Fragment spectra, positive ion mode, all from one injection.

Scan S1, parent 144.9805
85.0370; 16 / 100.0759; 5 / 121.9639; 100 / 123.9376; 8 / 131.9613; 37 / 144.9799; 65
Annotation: Best ion formula, uncertain: C2H7ClO3P+. A better scan would help confirm this. Much of the strong signal is not assigned to this ion. It comes off at 780 s.

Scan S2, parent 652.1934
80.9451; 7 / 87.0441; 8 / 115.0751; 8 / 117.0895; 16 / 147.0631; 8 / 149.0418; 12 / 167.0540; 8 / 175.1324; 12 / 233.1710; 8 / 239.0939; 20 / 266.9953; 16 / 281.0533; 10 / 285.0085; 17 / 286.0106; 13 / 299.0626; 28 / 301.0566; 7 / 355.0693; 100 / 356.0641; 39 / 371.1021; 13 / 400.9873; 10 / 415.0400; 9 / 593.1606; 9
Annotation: Likely siloxane background ion. A better scan would help confirm this. Confidence 0.93. It comes off at 758 s.

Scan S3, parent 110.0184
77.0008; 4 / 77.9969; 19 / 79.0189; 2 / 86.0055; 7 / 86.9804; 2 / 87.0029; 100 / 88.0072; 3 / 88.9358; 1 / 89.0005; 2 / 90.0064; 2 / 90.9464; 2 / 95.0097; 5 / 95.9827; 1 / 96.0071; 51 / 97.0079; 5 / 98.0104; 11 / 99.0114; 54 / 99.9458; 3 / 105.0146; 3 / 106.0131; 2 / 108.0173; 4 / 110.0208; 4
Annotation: Probably not a sample metabolite as such: magnesium adduct ion, MgC2H7O2Na+. Confidence 0.81. It comes off at 808 s.

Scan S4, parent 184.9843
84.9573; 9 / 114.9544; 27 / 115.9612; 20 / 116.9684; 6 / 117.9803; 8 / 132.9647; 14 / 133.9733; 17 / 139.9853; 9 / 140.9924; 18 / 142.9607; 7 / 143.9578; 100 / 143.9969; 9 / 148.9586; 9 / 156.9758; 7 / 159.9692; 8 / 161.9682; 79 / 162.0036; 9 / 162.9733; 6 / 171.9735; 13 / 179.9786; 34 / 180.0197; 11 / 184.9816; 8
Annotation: Likely inorganic or metal-containing ion. Confidence 0.65. It comes off at 798 s.

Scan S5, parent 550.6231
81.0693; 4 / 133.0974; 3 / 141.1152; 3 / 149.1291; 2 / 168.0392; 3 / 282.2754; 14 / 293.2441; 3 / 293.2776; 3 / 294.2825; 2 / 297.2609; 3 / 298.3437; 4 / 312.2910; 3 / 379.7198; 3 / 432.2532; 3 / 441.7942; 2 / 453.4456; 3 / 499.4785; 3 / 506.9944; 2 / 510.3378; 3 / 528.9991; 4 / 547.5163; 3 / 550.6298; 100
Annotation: No annotation. It comes off at 738 s.

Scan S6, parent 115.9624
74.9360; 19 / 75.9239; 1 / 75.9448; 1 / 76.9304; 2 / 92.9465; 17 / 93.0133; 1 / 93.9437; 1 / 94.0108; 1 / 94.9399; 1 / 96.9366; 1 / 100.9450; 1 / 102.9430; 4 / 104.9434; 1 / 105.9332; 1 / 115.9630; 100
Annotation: Likely inorganic or metal-containing ion. Confidence 0.80. It comes off at 793 s.

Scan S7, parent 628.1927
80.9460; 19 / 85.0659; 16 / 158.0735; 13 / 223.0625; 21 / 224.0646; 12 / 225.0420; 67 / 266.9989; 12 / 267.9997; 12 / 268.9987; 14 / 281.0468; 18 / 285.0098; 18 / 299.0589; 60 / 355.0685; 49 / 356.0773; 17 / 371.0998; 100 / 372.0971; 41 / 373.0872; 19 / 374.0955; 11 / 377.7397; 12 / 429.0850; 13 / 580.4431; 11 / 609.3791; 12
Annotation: Likely siloxane background ion. A better scan would help confirm this. Confidence 0.93. It comes off at 671 s.

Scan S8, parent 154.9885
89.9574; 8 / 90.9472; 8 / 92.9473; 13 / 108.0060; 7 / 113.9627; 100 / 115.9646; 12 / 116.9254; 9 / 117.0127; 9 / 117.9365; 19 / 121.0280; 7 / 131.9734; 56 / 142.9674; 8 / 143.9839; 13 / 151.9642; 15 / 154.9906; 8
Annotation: Likely inorganic or metal-containing ion. Confidence 0.80. It comes off at 810 s.

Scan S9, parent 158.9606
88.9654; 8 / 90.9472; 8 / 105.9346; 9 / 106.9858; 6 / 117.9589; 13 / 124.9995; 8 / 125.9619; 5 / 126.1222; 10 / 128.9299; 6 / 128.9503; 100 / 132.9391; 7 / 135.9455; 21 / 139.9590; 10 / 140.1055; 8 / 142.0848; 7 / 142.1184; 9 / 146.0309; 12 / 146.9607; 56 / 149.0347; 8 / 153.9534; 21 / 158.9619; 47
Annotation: Likely inorganic or metal-containing ion. Confidence 0.80. It comes off at 832 s.

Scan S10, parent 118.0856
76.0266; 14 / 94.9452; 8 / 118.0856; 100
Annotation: Best ion formula, uncertain: C5H12NO2+. A better scan would help confirm this. It comes off at 563 s.

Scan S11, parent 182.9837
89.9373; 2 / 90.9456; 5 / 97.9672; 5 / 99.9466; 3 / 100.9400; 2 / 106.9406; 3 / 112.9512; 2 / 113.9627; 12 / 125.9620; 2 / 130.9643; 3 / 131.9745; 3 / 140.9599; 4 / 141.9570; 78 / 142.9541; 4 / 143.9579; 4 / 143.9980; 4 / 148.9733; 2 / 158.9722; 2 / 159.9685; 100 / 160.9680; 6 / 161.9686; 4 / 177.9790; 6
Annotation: Likely inorganic or metal-containing ion. Confidence 0.80. It comes off at 802 s.

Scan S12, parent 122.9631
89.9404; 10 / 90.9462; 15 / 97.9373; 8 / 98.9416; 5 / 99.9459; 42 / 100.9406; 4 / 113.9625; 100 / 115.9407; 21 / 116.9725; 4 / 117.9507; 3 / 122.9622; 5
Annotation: Likely inorganic or metal-containing ion. Confidence 0.80. It comes off at 810 s.

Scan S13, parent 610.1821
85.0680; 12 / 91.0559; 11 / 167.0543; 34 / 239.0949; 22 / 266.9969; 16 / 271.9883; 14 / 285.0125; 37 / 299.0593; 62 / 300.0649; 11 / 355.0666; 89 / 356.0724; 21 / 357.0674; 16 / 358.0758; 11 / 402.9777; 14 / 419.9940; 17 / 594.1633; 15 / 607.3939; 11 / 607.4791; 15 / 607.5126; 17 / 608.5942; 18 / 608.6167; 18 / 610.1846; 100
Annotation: Likely siloxane background ion. A better scan would help confirm this. Confidence 0.93. It comes off at 755 s.

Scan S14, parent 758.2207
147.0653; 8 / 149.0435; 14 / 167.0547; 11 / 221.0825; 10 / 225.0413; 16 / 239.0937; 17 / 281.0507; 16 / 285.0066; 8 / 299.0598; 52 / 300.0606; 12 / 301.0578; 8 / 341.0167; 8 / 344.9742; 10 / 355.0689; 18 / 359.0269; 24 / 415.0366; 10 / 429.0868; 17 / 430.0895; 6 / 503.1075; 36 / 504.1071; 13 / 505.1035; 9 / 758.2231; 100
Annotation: Unassigned. It comes off at 776 s.

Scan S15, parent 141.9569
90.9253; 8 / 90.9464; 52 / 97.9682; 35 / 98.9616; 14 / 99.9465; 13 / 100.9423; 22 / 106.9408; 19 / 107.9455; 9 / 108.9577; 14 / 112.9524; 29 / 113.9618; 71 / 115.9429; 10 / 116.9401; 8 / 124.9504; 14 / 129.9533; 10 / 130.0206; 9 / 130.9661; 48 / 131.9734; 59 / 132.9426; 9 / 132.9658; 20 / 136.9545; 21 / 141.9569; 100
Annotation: Likely inorganic or metal-containing ion. Confidence 0.80. It comes off at 801 s.

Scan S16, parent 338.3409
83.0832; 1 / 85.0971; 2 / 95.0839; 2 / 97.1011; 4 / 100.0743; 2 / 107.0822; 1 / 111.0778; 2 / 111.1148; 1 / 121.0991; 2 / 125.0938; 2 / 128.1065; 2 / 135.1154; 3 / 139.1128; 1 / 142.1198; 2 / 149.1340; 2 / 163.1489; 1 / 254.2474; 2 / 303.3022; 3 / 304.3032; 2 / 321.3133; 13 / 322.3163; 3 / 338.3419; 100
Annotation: Tentative formulas, best first: C22H44NO+ (score 0.87, explains 40%). Top candidate: [M+H]+ of C22H43NO. Assuming C22H44NO+: assigned ions: 321.3133 C22H41O+, 303.3022 C22H39+, 135.1154 C10H15+, 128.1065 C7H14NO+, 100.0743 C5H10NO+, 97.1011 C7H13+, 95.0839 C7H11+. Losses from the precursor: NH3 to 321.3133, H2O + NH3 to 303.3022. It comes off at 697 s.

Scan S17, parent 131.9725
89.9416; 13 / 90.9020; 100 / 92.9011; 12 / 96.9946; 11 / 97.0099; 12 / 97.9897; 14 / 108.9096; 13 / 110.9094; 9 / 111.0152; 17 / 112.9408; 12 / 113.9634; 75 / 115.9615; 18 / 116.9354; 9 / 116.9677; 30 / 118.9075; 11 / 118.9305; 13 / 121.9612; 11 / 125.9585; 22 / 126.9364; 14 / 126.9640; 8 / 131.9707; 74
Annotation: Likely inorganic or metal-containing ion. Confidence 0.65. It comes off at 802 s.

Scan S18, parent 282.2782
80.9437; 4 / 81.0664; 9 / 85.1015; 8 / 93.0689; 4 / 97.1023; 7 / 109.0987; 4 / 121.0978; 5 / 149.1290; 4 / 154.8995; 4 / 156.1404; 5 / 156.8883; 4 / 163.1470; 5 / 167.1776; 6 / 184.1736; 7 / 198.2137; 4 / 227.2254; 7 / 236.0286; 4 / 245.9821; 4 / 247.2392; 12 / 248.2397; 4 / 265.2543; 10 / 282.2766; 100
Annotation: Ion formula C18H36NO+; adduct and structure open. It comes off at 596 s.

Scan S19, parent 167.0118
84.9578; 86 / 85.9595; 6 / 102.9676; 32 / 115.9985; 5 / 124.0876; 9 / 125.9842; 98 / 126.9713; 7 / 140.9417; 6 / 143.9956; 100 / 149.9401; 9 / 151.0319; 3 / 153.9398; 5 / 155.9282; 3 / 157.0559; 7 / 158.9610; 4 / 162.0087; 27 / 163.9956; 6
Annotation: Likely inorganic or metal-containing ion. Confidence 0.80. It comes off at 811 s.

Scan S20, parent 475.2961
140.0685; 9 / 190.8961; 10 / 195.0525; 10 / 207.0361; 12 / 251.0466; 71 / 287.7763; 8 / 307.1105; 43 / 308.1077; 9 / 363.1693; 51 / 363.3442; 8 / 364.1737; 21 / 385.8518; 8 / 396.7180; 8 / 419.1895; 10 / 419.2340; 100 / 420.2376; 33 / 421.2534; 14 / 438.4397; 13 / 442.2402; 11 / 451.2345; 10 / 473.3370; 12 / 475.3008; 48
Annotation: Best ion formula, uncertain: C28H44O4P+. A better scan would help confirm this. It comes off at 611 s.

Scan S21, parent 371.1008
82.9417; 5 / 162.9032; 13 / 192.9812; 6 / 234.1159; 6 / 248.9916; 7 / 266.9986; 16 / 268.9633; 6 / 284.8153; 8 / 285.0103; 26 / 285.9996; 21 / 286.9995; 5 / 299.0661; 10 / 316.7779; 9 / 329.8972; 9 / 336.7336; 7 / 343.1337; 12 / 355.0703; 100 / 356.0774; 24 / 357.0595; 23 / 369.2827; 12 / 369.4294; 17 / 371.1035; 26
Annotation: Likely siloxane background ion. A better scan would help confirm this. Confidence 0.93. It comes off at 768 s.

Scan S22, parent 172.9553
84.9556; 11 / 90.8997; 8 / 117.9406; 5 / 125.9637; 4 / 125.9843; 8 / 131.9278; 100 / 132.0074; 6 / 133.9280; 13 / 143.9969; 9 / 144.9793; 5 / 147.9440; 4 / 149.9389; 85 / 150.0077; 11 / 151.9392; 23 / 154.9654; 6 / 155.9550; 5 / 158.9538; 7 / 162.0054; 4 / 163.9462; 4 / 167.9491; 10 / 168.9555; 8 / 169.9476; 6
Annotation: Likely inorganic or metal-containing ion. Confidence 0.80. It comes off at 808 s.

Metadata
Mass spectrometer: maXis
Material: torsemide
Method: maXis
Run type: standard
Dataset: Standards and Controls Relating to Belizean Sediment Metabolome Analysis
Keywords: Sediment metabolome
